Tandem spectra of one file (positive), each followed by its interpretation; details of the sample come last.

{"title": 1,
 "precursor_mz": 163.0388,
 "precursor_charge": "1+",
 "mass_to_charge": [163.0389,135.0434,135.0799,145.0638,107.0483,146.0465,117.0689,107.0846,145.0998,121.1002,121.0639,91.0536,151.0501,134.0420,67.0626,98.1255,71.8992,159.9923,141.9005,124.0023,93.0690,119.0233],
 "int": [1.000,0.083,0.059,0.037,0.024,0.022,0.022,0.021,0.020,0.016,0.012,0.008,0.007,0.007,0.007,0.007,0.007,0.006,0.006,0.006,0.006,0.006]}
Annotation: Tentative composition C9H7O3+. This spectrum alone may not be enough to confirm it. Elutes at 0.5 min.

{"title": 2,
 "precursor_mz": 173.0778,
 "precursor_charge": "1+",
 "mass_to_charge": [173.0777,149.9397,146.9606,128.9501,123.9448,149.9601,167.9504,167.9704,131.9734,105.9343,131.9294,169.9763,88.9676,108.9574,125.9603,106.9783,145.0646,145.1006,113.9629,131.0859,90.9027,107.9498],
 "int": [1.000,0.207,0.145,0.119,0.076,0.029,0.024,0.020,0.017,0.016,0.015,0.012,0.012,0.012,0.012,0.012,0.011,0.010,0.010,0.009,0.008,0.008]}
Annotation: Likely inorganic or metal-containing ion. Elutes at 0.6 min.

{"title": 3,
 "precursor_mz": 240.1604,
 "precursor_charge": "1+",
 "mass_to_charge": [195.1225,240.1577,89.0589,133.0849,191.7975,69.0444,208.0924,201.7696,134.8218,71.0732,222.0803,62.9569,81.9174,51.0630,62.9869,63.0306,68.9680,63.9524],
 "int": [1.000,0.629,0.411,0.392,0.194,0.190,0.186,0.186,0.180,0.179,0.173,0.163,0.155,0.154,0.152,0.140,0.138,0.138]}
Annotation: By mass alone: 89.0589 C4H9O2+. Often a marker: 89.0589 (polyethylene glycol unit); isomers are possible. Elutes at 0.6 min.

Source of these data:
Mass spectrometer: LTQ Orbitrap Elite
Run type: blank
Title: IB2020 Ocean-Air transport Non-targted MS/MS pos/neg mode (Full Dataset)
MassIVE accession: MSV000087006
